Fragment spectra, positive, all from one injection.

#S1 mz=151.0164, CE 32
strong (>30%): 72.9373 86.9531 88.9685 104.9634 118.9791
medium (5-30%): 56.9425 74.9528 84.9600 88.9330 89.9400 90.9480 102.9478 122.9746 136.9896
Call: Reads as inorganic or metal-containing ion. The spectrum may be mixed. It comes off at 11.6 min.

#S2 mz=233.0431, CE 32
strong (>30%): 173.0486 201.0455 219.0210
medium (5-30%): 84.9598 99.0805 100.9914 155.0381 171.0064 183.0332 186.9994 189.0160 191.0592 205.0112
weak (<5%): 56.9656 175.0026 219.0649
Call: Unassigned. The spectrum may be mixed. It comes off at 11.5 min.

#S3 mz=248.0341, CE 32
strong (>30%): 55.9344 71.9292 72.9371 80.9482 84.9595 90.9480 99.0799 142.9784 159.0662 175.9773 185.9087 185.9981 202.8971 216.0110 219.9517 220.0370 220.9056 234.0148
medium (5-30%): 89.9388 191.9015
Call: Reads as inorganic or metal-containing ion. It comes off at 11.5 min.

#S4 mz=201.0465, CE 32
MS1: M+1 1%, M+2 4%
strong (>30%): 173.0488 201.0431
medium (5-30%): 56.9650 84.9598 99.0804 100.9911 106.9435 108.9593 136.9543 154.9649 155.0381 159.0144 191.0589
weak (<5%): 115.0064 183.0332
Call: Ion formula C13H10Cl+; adduct and structure open. This scan alone may not settle the call. It comes off at 11.6 min.

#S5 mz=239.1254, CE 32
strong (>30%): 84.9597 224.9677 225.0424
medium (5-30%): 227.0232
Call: Reads as siloxane background ion. The spectrum may be mixed. It comes off at 11.6 min.

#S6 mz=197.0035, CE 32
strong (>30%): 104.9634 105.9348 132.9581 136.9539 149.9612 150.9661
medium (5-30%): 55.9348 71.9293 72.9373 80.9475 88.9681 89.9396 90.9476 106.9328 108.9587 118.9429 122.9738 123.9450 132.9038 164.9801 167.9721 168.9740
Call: Reads as inorganic or metal-containing ion. The spectrum may be mixed. It comes off at 11.6 min.

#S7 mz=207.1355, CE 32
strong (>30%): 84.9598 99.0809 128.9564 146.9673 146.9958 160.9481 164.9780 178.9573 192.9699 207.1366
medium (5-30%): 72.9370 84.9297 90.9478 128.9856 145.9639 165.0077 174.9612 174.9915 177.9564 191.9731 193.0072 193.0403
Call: Tentative composition C11H20NaO2+. Another ion of the same compound would help confirm this. Much of the strong signal is not assigned to this ion. The spectrum may be mixed. It comes off at 11.5 min.

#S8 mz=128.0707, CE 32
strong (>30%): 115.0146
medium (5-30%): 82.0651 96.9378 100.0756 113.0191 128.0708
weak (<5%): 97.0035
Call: Ion formula C6H10NO2+; adduct and structure open. This scan alone may not settle the call. Much of the strong signal is not assigned to this ion. The spectrum may be mixed. It comes off at 11.5 min.

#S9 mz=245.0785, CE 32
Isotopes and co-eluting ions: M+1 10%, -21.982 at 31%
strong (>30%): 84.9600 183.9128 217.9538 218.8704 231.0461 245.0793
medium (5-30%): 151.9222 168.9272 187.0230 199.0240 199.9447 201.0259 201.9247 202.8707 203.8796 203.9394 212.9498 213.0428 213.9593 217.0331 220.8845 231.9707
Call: Ion formula C12H14NaO4+; adduct and structure open. Another ion of the same compound would help confirm this. Much of the strong signal is not assigned to this ion. It comes off at 11.6 min.

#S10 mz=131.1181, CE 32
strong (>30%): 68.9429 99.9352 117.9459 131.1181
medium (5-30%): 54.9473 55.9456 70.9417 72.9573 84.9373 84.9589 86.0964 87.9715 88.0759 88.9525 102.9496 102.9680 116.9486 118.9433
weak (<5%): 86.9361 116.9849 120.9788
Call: Reads as inorganic or metal-containing ion. The spectrum may be mixed. It comes off at 11.6 min.

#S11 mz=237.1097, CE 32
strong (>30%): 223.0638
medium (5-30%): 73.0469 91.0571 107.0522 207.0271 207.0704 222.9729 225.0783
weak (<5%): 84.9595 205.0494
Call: Reads as siloxane background ion. The spectrum may be mixed. It comes off at 11.6 min.

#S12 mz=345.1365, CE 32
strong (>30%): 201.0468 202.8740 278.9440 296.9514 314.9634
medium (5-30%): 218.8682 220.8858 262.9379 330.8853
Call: Ion formula C19H22ClN2O2+; adduct and structure open. This scan alone may not settle the call. Much of the strong signal is not assigned to this ion. The spectrum may be mixed. It comes off at 11.6 min.

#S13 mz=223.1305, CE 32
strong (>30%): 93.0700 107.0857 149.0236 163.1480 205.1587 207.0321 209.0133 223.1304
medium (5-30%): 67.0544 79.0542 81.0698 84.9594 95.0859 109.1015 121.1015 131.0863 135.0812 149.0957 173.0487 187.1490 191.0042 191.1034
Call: Reads as siloxane background ion. This scan alone may not settle the call. The spectrum may be mixed. It comes off at 11.6 min.

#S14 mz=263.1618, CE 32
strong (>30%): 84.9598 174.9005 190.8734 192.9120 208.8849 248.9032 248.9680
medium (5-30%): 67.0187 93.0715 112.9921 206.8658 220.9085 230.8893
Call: Reads as inorganic or metal-containing ion. The spectrum may be mixed. It comes off at 11.5 min.

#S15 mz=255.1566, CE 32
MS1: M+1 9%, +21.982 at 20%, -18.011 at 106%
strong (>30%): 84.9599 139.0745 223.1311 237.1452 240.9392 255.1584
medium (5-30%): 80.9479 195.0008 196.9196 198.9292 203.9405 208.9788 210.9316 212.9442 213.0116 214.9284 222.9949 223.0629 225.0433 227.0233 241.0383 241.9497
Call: Neutral losses: H2O to 237.1452, CH4O to 223.1311. It comes off at 11.6 min.

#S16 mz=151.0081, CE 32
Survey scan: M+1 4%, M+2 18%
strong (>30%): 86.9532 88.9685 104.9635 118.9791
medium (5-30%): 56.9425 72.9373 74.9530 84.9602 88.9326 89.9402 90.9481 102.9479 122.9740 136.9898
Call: Reads as inorganic or metal-containing ion. It comes off at 11.5 min.

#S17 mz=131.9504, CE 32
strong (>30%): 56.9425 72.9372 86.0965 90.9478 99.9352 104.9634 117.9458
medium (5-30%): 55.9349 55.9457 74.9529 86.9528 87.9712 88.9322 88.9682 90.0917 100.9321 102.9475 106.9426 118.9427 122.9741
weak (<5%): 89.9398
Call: Reads as inorganic or metal-containing ion. The spectrum may be mixed. It comes off at 11.6 min.

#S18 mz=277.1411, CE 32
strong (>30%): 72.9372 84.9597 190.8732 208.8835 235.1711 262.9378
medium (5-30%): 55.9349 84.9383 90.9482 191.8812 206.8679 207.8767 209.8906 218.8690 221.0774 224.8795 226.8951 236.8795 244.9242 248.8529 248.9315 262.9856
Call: Reads as inorganic or metal-containing ion. The spectrum may be mixed. It comes off at 11.6 min.

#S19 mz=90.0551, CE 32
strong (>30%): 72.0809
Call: Tentative composition C3H8NO2+. Much of the strong signal is not assigned to this ion. The spectrum may be mixed. It comes off at 11.6 min.

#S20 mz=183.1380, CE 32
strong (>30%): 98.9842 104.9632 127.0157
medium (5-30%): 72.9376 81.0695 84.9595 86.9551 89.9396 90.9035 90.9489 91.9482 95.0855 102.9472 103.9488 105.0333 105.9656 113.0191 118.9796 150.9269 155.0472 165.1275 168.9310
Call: Ion formula C11H19O2+; adduct and structure open. This scan alone may not settle the call. Much of the strong signal is not assigned to this ion. The spectrum may be mixed. It comes off at 11.5 min.

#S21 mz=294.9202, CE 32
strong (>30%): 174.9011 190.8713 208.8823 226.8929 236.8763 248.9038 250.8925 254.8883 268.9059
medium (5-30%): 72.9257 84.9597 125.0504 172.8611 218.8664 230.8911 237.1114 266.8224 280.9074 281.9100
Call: Reads as inorganic or metal-containing ion. The spectrum may be mixed. It comes off at 11.6 min.

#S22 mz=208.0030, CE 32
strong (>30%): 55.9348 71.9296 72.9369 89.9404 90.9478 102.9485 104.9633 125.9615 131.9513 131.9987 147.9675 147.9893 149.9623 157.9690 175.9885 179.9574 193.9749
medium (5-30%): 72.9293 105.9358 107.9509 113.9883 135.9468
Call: Reads as inorganic or metal-containing ion. The spectrum may be mixed. It comes off at 11.6 min.

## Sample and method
Organism or sample type: Homo sapiens
Instrument: Thermo Q Exactive HF-X Orbitrap
Sample: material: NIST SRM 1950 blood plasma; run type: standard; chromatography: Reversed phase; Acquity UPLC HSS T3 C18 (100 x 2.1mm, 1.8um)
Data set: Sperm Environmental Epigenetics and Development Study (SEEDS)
